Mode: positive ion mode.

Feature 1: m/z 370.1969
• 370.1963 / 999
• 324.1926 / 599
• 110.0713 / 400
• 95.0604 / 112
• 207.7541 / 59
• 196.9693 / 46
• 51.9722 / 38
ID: C17H28N3O6+; most likely C17H27N3O6 as [M+H]+. No structure assigned. Retention time: 2.1 min.
Possible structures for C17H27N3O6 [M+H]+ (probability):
- O=C(O)CCCCCCCCC(O)C(=O)NC(Cc1cnc[nH]1)C(=O)O (in silico) 0.09
- O=C(O)CCCCCCCC(O)CC(=O)NC(Cc1cnc[nH]1)C(=O)O (in silico) 0.05
- other 0.86

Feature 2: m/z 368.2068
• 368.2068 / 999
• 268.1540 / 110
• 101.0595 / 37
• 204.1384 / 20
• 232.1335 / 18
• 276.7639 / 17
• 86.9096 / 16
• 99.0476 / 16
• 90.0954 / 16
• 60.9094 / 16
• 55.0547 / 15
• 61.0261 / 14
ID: Tentative formulas, best first: C19H30NO6+ 0.27. Small ions: 101.0595 C5H9O2+, 55.0547 C4H7+. Retention time: 2.1 min.

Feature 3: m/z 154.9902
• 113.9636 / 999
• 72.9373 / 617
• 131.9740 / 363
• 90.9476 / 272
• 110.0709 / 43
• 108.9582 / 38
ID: Reads as inorganic or metal-containing ion. Retention time: 2.1 min.

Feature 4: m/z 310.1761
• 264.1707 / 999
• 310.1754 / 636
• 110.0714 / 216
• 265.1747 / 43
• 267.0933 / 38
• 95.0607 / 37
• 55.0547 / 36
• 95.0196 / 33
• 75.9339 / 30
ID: C15H24N3O4+; most likely C15H23N3O4 as [M+H]+. No structure assigned. Retention time: 2.2 min.
Possible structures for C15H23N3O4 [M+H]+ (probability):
- CC(=O)CCCCCCC(=O)NC(Cc1cnc[nH]1)C(=O)O (in silico) 0.07
- CCCCCCCC(=O)C(=O)NC(Cc1cnc[nH]1)C(=O)O (in silico) 0.05
- O=CCCCCCCCC(=O)NC(Cc1cnc[nH]1)C(=O)O (in silico) 0.05
- other 0.83

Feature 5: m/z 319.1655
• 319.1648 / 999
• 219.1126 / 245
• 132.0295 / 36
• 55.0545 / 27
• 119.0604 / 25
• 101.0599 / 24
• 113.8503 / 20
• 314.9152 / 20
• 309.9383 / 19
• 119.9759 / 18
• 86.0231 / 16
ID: Tentative composition C17H23N2O4+. Retention time: 2.3 min.

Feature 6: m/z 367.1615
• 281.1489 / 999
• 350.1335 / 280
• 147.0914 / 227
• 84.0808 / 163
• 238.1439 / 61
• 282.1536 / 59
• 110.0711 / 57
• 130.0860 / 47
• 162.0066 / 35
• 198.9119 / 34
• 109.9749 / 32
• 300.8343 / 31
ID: Tentative composition C16H23N4O6+. A better scan would help confirm this. Retention time: 2.3 min.

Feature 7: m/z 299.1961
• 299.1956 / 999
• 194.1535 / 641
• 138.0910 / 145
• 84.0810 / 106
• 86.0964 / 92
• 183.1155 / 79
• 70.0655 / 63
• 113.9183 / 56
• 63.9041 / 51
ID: Tentative composition C15H27N2O4+. Retention time: 2.3 min.

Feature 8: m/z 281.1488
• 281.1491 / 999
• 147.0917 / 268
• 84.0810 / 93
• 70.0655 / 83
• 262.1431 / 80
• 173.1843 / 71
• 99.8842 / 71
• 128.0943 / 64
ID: Tentative composition C14H21N2O4+. The call may need more than this one scan. Retention time: 2.3 min.
Possible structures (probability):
- C[N+](C)(C)CC(=O)NC(Cc1ccc(O)cc1)C(=O)O as [M]+ 0.30
- Val-Tyr, CC(C)C(N)C(=O)NC(Cc1ccc(O)cc1)C(=O)O as [M+H]+ 0.06
- other 0.64

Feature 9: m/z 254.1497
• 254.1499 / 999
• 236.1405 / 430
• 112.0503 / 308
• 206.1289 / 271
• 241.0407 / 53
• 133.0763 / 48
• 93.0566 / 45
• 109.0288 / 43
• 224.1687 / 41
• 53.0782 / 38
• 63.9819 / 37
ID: Tentative composition C12H20N3O3+. Retention time: 2.3 min.

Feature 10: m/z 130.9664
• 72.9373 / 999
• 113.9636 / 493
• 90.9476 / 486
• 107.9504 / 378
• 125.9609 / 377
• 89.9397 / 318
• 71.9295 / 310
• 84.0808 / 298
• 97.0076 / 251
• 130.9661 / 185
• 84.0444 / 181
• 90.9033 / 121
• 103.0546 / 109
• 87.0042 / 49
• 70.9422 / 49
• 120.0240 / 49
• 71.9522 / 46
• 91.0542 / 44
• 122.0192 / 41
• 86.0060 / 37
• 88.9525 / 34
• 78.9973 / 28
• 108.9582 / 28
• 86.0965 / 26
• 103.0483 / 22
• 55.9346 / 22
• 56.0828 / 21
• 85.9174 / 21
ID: Reads as iron adduct ion (FeC2H5NO2+). Retention time: 2.3 min.

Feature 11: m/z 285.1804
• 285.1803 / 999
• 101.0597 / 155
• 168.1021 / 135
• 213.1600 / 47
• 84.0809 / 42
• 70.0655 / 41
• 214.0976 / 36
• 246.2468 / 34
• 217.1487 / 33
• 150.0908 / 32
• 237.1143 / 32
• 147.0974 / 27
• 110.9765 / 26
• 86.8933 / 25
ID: Tentative composition C14H25N2O4+. Retention time: 2.3 min.

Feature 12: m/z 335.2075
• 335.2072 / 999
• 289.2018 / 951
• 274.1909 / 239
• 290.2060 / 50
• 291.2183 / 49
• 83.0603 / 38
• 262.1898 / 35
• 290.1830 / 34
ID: Tentative formulas, best first: C17H27N4O3+ 0.85. The first would be C17H26N4O3 as [M+H]+. Losses from the precursor: CH2O2 to 289.2018. Retention time: 2.3 min.

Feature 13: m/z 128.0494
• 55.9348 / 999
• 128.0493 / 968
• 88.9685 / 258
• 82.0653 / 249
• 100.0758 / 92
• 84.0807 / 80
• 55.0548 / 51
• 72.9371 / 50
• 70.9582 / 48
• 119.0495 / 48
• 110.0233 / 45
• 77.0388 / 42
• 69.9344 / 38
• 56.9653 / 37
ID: Composition C9H6N+; not identified further. This ion alone may not settle the call. Much of the strong signal is not assigned to this ion. Retention time: 2.3 min.

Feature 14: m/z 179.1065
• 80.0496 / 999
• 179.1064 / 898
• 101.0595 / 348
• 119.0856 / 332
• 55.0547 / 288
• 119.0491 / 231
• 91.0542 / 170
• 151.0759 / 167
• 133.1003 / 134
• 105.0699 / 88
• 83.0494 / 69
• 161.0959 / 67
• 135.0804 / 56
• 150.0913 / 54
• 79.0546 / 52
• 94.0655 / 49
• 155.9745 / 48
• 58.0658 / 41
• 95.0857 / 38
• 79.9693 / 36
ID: C11H15O2+; most likely C11H14O2 as [M+H]+. No structure assigned. Retention time: 2.3 min.

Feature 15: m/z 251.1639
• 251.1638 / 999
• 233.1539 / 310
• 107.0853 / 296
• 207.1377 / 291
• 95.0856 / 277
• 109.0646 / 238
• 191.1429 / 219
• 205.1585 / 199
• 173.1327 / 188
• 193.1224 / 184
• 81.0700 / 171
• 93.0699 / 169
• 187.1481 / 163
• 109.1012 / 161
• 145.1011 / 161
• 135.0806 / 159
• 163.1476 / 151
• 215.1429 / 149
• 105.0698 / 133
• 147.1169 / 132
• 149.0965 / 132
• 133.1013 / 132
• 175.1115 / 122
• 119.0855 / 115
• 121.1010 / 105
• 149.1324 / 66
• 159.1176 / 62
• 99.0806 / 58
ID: Losses from the precursor: H2O to 233.1539, CH2O2 to 205.1585, C2H4O2 to 191.1429, CH2O2 + H2O to 187.1481. Small ions: 173.1327 C13H17+, 145.1011 C11H13+, 109.1012 C8H13+, 109.0646 C7H9O+, 107.0853 C8H11+, 95.0856 C7H11+, 93.0699 C7H9+, 81.0700 C6H9+. Retention time: 2.4 min.

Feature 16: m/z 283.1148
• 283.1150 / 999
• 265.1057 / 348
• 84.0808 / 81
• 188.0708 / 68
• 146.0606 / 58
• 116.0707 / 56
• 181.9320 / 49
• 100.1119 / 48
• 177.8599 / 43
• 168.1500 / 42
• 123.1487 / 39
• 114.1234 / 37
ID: Losses from the precursor: H2O to 265.1057. Small ions: 116.0707 C5H10NO2+, 100.1119 C6H14N+, 84.0808 C5H10N+. Retention time: 2.4 min.

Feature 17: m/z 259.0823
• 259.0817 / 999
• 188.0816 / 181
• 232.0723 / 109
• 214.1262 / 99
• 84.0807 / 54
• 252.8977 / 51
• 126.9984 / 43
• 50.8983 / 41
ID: C12H11N4O3+; most likely C12H10N4O3 as [M+H]+. No structure assigned. Likely class: Pteridines and derivatives. A better scan would help confirm this. Retention time: 2.4 min.
Possible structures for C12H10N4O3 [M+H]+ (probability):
- 8-methoxy-7-methyl-1H-benzo[g]pteridine-2,4-dione, COc1cc2nc3[nH]c(=O)[nH]c(=O)c3nc2cc1C 0.09
- 11-hydroxylumichrome, Cc1cc2nc3[nH]c(=O)[nH]c(=O)c3nc2cc1CO 0.06
- other 0.85

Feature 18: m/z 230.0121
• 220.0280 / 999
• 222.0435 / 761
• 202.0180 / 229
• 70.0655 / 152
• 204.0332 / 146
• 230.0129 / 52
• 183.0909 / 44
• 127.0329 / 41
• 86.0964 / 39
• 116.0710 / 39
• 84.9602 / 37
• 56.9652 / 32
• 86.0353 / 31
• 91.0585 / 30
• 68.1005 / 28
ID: Losses from the precursor: CO to 202.0180. Retention time: 2.4 min.

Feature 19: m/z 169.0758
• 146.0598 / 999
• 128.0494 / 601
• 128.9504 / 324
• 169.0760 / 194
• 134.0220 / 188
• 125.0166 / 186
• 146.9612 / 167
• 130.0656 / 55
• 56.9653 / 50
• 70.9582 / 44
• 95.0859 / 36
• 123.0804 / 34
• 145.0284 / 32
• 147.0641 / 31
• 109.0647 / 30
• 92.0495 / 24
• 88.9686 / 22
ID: Reads as calcium adduct ion (CaC5H13N4+). Retention time: 2.4 min.

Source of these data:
Source: Mus musculus
Mass spectrometer: Q Exactive
Sample metadata: sleep: sleep deprivation; time: post stress; material: stool; extract: methanol-water (1:1); strain: C57BL/6N; latitude and longitude as deposited: 42.06 N, 87.67 W; treatment: MV; method: C18 reverse phase, positive mode, Q Exactive
Data set: ONR Primary - Stool
Accession: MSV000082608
